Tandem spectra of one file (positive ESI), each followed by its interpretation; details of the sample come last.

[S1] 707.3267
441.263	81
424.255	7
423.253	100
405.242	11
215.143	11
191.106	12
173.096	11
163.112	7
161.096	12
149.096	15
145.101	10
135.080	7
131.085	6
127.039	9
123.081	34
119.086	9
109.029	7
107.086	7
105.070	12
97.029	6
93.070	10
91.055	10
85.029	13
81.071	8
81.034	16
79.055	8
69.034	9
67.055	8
Best ion formula, uncertain: C36H51O14+. Estimated probability 0.74. Energy setting: 27.5.
Peak formulas, by exact mass: 67.055 = C5H7+; 69.034 = C4H5O+; 79.055 = C6H7+; 81.034 = C5H5O+; 81.071 = C6H9+; 85.029 = C4H5O2+; 91.055 = C7H7+; 93.070 = C7H9+; 97.029 = C5H5O2+; 105.070 = C8H9+; 107.086 = C8H11+; 109.029 = C6H5O2+; 119.086 = C9H11+; 123.081 = C8H11O+; 127.039 = C6H7O3+; 131.085 = C10H11+; 135.080 = C9H11O+; 145.101 = C11H13+; 149.096 = C10H13O+; 161.096 = C11H13O+; 163.112 = C11H15O+; 173.096 = C12H13O+; 191.106 = C12H15O2+; 215.143 = C15H19O+; 405.242 = C27H33O3+; 423.253 = C27H35O4+; 441.263 = C27H37O5+

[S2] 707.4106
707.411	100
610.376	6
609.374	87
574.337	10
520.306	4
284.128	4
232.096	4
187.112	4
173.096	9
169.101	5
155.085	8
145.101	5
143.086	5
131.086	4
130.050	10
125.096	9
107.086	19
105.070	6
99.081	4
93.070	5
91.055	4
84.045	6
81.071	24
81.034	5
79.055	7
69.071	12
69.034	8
Candidate ion formulas, none certain: C37H59N2O11+, score 0.24. Small ions: 169.101 C13H13+, 155.085 C12H11+, 145.101 C11H13+, 143.086 C11H11+, 130.050 C5H8NO3+, 125.096 C8H13O+, 107.086 C8H11+, 105.070 C8H9+, 93.070 C7H9+, 91.055 C7H7+, 84.045 C4H6NO+, 81.071 C6H9+, 81.034 C5H5O+, 79.055 C6H7+, 69.071 C5H9+, 69.034 C4H5O+. Energy setting: 27.5.

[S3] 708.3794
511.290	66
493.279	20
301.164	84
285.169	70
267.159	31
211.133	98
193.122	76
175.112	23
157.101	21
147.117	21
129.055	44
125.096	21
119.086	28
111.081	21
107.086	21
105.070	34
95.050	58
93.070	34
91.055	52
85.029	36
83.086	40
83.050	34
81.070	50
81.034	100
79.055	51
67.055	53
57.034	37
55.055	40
Likely formula C33H54O15 ([M+NH4]+, ion C33H58NO15+). Estimated probability 0.88. Energy setting: 27.5.
Peak formulas, by exact mass: 55.055 = C4H7+; 57.034 = C3H5O+; 67.055 = C5H7+; 79.055 = C6H7+; 81.034 = C5H5O+; 81.070 = C6H9+; 83.050 = C5H7O+; 83.086 = C6H11+; 85.029 = C4H5O2+; 91.055 = C7H7+; 93.070 = C7H9+; 95.050 = C6H7O+; 105.070 = C8H9+; 107.086 = C8H11+; 111.081 = C7H11O+; 119.086 = C9H11+; 125.096 = C8H13O+; 129.055 = C6H9O3+; 147.117 = C11H15+; 157.101 = C12H13+; 175.112 = C12H15O+; 193.122 = C12H17O2+; 211.133 = C12H19O3+; 267.159 = C15H23O4+; 285.169 = C15H25O5+; 301.164 = C15H25O6+; 511.290 = C27H43O9+

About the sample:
Study organism: Stachyurus yunnanensis
Mass spectrometer: Q Exactive
Project: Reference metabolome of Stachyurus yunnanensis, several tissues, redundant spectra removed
